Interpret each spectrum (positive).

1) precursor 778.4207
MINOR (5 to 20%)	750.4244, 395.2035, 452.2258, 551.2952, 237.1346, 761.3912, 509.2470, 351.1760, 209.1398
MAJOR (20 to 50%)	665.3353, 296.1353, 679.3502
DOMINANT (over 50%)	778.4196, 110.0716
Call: Ion C34H56N11O10+, likely [M+H]+ of C34H55N11O10; structure open. Class: Carboxylic acids and derivatives. Estimated probability 0.89. Retention 3.8 min.
Peak formulas, by exact mass: 778.4196 C34H56N11O10+ precursor; 750.4244 C33H56N11O9+ loss of CO; 665.3353 C28H45N10O9+ loss of C6H11NO; 509.2470 C21H33N8O7+; 351.1760 C14H27N2O8+; 296.1353 C12H18N5O4+; 237.1346 C11H17N4O2+; 209.1398 C10H17N4O+; 110.0716 C5H8N3+

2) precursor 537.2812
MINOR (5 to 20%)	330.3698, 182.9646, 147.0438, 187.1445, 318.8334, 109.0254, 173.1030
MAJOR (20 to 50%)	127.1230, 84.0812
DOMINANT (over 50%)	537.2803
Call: By mass alone: 173.1030 C6H13N4O2+, 127.1230 C7H15N2+, 84.0812 C5H10N+. Possible markers: 84.0812 (lysine or pipecolate immonium). Retention 3.9 min.

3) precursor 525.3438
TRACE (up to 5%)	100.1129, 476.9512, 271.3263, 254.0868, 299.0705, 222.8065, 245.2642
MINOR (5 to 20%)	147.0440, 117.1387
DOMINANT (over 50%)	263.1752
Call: Ion formula probably C30H45N4O4+. Estimated probability 0.68. Retention 3.9 min.
Peak formulas, by exact mass: 263.1752 C15H23N2O2+; 147.0440 C9H7O2+; 117.1387 C6H17N2+

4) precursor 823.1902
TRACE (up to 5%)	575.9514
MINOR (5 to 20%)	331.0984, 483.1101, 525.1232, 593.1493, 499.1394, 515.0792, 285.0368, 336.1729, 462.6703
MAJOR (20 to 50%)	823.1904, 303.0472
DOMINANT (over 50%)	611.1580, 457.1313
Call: Ion formula probably C34H40NaO22+. Estimated probability 0.73. Retention 4.0 min.
Peak formulas, by exact mass: 823.1904 C34H40NaO22+ precursor; 611.1580 C25H32NaO16+; 515.0792 C22H20NaO13+; 483.1101 C19H24NaO13+; 457.1313 C18H26NaO12+; 303.0472 C13H12NaO7+; 285.0368 C13H10NaO6+

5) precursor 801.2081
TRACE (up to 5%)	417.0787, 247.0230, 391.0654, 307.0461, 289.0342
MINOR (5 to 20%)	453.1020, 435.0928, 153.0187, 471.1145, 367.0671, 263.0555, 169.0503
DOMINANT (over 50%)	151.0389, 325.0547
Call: Ion formula probably C34H41O22+. Estimated probability 0.81. Retention 4.0 min.
Peak formulas, by exact mass: 471.1145 C20H23O13+; 453.1020 C20H21O12+; 435.0928 C20H19O11+; 391.0654 C18H15O10+; 367.0671 C16H15O10+; 325.0547 C14H13O9+; 307.0461 C14H11O8+; 263.0555 C13H11O6+; 247.0230 C12H7O6+; 169.0503 C8H9O4+; 153.0187 C7H5O4+; 151.0389 C8H7O3+

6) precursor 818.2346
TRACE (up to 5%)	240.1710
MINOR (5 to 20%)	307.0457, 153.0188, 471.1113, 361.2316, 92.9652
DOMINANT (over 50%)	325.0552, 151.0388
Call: Ion formula probably C34H44NO22+. This ion alone may not settle the call. Estimated probability 0.72. Retention 4.0 min.
Peak formulas, by exact mass: 325.0552 C14H13O9+; 307.0457 C14H11O8+; 153.0188 C7H5O4+; 151.0388 C8H7O3+

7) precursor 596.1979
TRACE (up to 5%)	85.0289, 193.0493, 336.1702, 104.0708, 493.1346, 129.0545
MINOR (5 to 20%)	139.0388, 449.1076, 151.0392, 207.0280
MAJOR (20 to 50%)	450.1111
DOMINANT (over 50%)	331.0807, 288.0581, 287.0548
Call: [M+NH4]+ of C27H30O14; probably Kaempferitrin, CC1OC(Oc2cc(O)c3c(=O)c(OC4OC(C)C(O)C(O)C4O)c(-c4ccc(O)cc4)oc3c2)C(O)C(O)C1O or a near isomer. Class: Flavonoids. Estimated probability 0.85. Retention 4.1 min.
Peak formulas, by exact mass: 449.1076 C21H21O11+ loss of C6H13NO3; 331.0807 C17H15O7+; 287.0548 C15H11O6+; 207.0280 C10H7O5+; 151.0392 C8H7O3+; 139.0388 C7H7O3+; 85.0289 C4H5O2+
Ranked candidates for C27H30O14 [M+NH4]+: 48% Kaempferitrin, CC1OC(Oc2cc(O)c3c(=O)c(OC4OC(C)C(O)C(O)C4O)c(-c4ccc(O)cc4)oc3c2)C(O)C(O)C1O; 4% Isorhoifolin, CC1OC(OCC2OC(Oc3cc(O)c4c(=O)cc(-c5ccc(O)cc5)oc4c3)C(O)C(O)C2O)C(O)C(O)C1O; 48% other

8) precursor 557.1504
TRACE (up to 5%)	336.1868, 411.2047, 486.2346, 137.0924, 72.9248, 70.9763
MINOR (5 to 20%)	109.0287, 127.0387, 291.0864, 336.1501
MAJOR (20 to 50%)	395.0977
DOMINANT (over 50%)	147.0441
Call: Ion formula probably C24H29O15+. Estimated probability 0.79. Retention 4.3 min.
Peak formulas, by exact mass: 395.0977 C18H19O10+ loss of C6H10O5; 291.0864 C15H15O6+; 147.0441 C9H7O2+; 127.0387 C6H7O3+; 109.0287 C6H5O2+

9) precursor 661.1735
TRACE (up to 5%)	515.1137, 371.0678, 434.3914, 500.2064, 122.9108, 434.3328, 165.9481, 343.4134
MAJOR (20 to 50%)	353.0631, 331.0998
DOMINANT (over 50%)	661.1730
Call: Ion C29H34NaO16+, likely [M+Na]+ of C29H34O16; structure open. Class: Flavonoids. Estimated probability 0.97. Retention 4.7 min.
Peak formulas, by exact mass: 661.1730 C29H34NaO16+ precursor; 371.0678 C8H19O16+; 353.0631 C17H14NaO7+; 331.0998 C12H20NaO9+
Ranked candidates for C29H34O16 [M+Na]+: 13% Ombuoside, COc1cc(O)c2c(=O)c(OC3OC(COC4OC(C)C(O)C(O)C4O)C(O)C(O)C3O)c(-c3ccc(OC)c(O)c3)oc2c1; 7% Rhamnazin 3-rutinoside, COc1cc(O)c2c(=O)c(OC3OC(COC4OC(C)C(O)C(O)C4O)C(O)C(O)C3O)c(-c3ccc(O)c(OC)c3)oc2c1; 80% other

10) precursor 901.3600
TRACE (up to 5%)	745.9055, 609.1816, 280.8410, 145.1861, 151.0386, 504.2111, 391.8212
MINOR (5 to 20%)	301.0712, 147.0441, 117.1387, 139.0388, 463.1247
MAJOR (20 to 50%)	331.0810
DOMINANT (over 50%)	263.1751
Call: By mass alone: 139.0388 C7H7O3+, 117.1387 C6H17N2+. Retention 4.8 min.

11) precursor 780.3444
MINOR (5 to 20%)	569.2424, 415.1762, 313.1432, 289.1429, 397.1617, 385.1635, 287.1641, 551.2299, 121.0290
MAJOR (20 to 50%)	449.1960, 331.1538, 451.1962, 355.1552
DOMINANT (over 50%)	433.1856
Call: Ion C38H54NO16+, likely [M+NH4]+ of C38H50O16; structure open. This scan alone may not settle the call. Estimated probability 0.76. Retention 5.2 min.
Peak formulas, by exact mass: 451.1962 C23H31O9+; 449.1960 C27H29O6+; 433.1856 C23H29O8+; 415.1762 C23H27O7+; 355.1552 C21H23O5+; 331.1538 C19H23O5+; 313.1432 C19H21O4+; 289.1429 C17H21O4+; 287.1641 C18H23O3+; 121.0290 C7H5O2+

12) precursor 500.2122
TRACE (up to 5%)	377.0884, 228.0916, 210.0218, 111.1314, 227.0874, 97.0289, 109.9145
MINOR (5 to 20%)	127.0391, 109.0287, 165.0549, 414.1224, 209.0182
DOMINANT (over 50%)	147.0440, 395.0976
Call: Ion C23H34NO11+, likely [M+NH4]+ of C23H30O11; structure open. This scan alone may not settle the call. Estimated probability 0.92. Retention 5.2 min.
Peak formulas, by exact mass: 165.0549 C9H9O3+; 147.0440 C9H7O2+; 127.0391 C6H7O3+; 109.0287 C6H5O2+

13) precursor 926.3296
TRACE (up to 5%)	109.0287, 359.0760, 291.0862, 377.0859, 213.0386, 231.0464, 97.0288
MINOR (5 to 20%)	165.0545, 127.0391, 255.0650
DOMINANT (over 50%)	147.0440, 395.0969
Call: Ion C42H56NO22+, likely [M+NH4]+ of C42H52O22; structure open. Estimated probability 0.84. Retention 5.3 min.
Peak formulas, by exact mass: 395.0969 C18H19O10+; 255.0650 C15H11O4+; 165.0545 C9H9O3+; 147.0440 C9H7O2+; 127.0391 C6H7O3+

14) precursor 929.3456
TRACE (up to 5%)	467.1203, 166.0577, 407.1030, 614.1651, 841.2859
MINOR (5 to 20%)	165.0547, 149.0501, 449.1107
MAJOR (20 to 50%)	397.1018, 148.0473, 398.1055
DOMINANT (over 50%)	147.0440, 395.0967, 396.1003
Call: Ion formula probably C46H57O20+. This ion alone may not settle the call. Estimated probability 0.67. Retention 5.3 min.
Peak formulas, by exact mass: 467.1203 C21H23O12+; 407.1030 C12H23O15+; 398.1055 C14H22O13+•; 396.1003 C25H16O5+•; 395.0967 C18H19O10+; 165.0547 C9H9O3+; 147.0440 C9H7O2+

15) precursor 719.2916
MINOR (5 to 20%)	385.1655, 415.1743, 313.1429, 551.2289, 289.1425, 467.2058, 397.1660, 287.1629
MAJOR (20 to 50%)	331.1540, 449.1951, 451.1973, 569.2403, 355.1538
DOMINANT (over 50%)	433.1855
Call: Ion formula probably C36H47O15+. Estimated probability 0.61. Retention 5.4 min.
Peak formulas, by exact mass: 569.2403 C31H37O10+ loss of C5H10O5; 551.2289 C31H35O9+ loss of C5H12O6; 467.2058 C27H31O7+; 451.1973 C23H31O9+; 449.1951 C27H29O6+; 433.1855 C23H29O8+; 415.1743 C23H27O7+; 397.1660 C23H25O6+; 385.1655 C22H25O6+; 355.1538 C21H23O5+; 331.1540 C19H23O5+; 313.1429 C19H21O4+

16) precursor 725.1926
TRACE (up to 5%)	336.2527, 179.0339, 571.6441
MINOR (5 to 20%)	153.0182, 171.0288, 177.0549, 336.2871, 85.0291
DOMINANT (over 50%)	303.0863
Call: Ion formula probably C32H37O19+. Class: Flavonoids. Estimated probability 0.79. Retention 5.4 min.
Peak formulas, by exact mass: 303.0863 C16H15O6+; 177.0549 C10H9O3+; 171.0288 C7H7O5+; 153.0182 C7H5O4+; 85.0291 C4H5O2+

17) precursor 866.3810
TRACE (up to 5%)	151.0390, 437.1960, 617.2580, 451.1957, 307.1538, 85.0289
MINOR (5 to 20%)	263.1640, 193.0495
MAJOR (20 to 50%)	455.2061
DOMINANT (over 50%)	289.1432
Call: Ion formula probably C42H60NO18+. Estimated probability 0.66. Retention 5.5 min.
Peak formulas, by exact mass: 455.2061 C26H31O7+; 437.1960 C26H29O6+; 289.1432 C17H21O4+; 263.1640 C16H23O3+; 193.0495 C10H9O4+; 151.0390 C8H7O3+

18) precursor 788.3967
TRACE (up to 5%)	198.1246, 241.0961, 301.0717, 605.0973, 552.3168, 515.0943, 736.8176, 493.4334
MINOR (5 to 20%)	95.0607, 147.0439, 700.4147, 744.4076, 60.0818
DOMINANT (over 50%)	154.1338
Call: By mass alone: 154.1338 C8H16N3+, 95.0607 C5H7N2+. Retention 5.5 min.

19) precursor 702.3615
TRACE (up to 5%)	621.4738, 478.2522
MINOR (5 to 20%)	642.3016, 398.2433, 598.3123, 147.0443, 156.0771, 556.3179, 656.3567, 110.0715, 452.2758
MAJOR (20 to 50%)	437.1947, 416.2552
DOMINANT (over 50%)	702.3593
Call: Neutral losses: CH2O2 to 656.3567. By mass alone: 156.0771 C6H10N3O2+, 110.0715 C5H8N3+. Possible markers: 110.0715 (histidine immonium). Retention 5.5 min.

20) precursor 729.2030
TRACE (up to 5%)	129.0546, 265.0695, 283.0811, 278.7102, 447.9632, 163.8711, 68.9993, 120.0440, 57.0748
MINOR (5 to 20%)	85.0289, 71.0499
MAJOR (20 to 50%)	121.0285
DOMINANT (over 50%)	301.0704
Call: Ion formula probably C35H37O17+. Class: Flavonoids. Estimated probability 0.77. Retention 5.6 min.
Peak formulas, by exact mass: 301.0704 C16H13O6+; 129.0546 C6H9O3+; 121.0285 C7H5O2+; 85.0289 C4H5O2+; 71.0499 C4H7O+

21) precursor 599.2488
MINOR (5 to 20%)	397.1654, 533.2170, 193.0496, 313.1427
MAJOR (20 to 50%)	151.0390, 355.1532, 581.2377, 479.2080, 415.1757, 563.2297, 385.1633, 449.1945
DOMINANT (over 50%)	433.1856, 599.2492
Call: Ion C32H39O11+, likely [M+H]+ of C32H38O11; structure open. Estimated probability 0.88. Retention 5.7 min.
Peak formulas, by exact mass: 599.2492 C32H39O11+ precursor; 581.2377 C32H37O10+ loss of H2O; 563.2297 C32H35O9+ loss of 2 H2O; 533.2170 C31H33O8+ loss of CH6O3; 479.2080 C28H31O7+ loss of C4H8O4; 433.1856 C23H29O8+ loss of C9H10O3; 415.1757 C23H27O7+ loss of C9H12O4; 397.1654 C23H25O6+; 355.1532 C21H23O5+; 313.1427 C19H21O4+; 193.0496 C10H9O4+; 151.0390 C8H7O3+

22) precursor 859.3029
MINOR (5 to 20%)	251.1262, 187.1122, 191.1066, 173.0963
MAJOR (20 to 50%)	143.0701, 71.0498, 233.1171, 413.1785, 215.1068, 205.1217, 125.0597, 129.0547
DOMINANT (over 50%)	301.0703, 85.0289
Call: By mass alone: 143.0701 C7H11O3+, 129.0547 C6H9O3+, 125.0597 C7H9O2+, 85.0289 C4H5O2+. Retention 5.8 min.

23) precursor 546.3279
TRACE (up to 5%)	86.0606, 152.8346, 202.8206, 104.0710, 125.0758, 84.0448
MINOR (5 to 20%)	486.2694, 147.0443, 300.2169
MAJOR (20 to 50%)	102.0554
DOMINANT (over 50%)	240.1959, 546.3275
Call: Formula candidates: C27H48NO10+, score 0.84. If C27H48NO10+: fragments: 486.2694 C24H40NO9+, 300.2169 C16H30NO4+, 240.1959 C14H26NO2+, 147.0443 C9H7O2+. Retention 5.8 min.

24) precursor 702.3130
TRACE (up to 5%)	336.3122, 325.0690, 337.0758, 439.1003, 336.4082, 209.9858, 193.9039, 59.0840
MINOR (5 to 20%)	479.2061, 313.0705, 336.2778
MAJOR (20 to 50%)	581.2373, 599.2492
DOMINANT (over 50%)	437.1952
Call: Ion formula probably C36H48NO13+. Estimated probability 0.61. Retention 5.8 min.
Peak formulas, by exact mass: 599.2492 C32H39O11+ loss of C4H9NO2; 581.2373 C32H37O10+ loss of C4H11NO3; 479.2061 C28H31O7+; 437.1952 C26H29O6+; 313.0705 C17H13O6+

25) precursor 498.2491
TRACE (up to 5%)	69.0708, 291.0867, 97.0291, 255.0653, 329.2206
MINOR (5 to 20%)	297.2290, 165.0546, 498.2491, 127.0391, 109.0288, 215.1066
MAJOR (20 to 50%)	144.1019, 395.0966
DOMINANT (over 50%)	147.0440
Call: By mass alone: 144.1019 C7H14NO2+, 127.0391 C6H7O3+, 109.0288 C6H5O2+. Retention 5.9 min.

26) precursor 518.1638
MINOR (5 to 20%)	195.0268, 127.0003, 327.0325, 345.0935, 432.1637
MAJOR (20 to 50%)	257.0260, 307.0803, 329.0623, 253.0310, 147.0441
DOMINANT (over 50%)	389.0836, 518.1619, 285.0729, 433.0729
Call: Ion formula probably C23H29NNaO11+. This ion alone may not settle the call. Estimated probability 0.90. Retention 6.0 min.
Peak formulas, by exact mass: 518.1619 C23H29NNaO11+ precursor; 432.1637 C20H27NNaO8+ loss of C3H2O3; 389.0836 C17H18NaO9+ loss of C6H11NO2; 327.0325 C11H12NaO10+ loss of C12H17NO; 285.0729 C14H14NaO5+; 195.0268 C7H8NaO5+; 147.0441 C9H7O2+; 127.0003 C3H4NaO4+

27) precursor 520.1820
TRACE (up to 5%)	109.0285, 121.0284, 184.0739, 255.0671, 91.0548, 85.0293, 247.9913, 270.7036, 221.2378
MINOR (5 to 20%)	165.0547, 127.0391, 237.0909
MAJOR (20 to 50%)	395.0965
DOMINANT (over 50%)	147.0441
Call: Ion formula probably C25H30NO11+. Estimated probability 0.79. Retention 6.1 min.
Peak formulas, by exact mass: 395.0965 C18H19O10+ loss of C7H11NO; 237.0909 C16H13O2+; 165.0547 C9H9O3+; 147.0441 C9H7O2+; 127.0391 C6H7O3+; 109.0285 C6H5O2+

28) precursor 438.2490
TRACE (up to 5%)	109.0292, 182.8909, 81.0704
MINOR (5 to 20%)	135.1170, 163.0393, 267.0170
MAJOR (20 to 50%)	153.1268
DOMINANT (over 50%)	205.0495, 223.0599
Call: Ion formula probably C23H36NO7+. Estimated probability 0.73. Retention 6.2 min.
Peak formulas, by exact mass: 223.0599 C11H11O5+; 205.0495 C11H9O4+; 163.0393 C9H7O3+; 153.1268 C10H17O+; 135.1170 C10H15+; 109.0292 C6H5O2+
Ranked candidates for C23H35NO7 [M+H]+: 20% CC(C)Oc1cc(CCNC(=O)OC(C)(C)C)cc(C=O)c1OCC(=O)OC(C)(C)C; 80% other

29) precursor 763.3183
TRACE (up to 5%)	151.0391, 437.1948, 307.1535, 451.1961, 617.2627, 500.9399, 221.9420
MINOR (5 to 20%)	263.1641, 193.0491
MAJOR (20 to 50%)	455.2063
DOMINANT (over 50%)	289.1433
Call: Ion C38H51O16+, likely [M+H]+ of C38H50O16; structure open. Estimated probability 0.76. Retention 6.3 min.
Peak formulas, by exact mass: 455.2063 C26H31O7+; 289.1433 C17H21O4+; 263.1641 C16H23O3+; 193.0491 C10H9O4+; 151.0391 C8H7O3+

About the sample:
Species: Citrus hystrix
Mass spectrometer: Orbitrap Fusion
Study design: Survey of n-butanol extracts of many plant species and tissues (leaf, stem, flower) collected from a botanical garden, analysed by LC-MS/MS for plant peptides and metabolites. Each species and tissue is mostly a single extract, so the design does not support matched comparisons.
Material: leaf
Setting: botanical garden, adult live plants
Project: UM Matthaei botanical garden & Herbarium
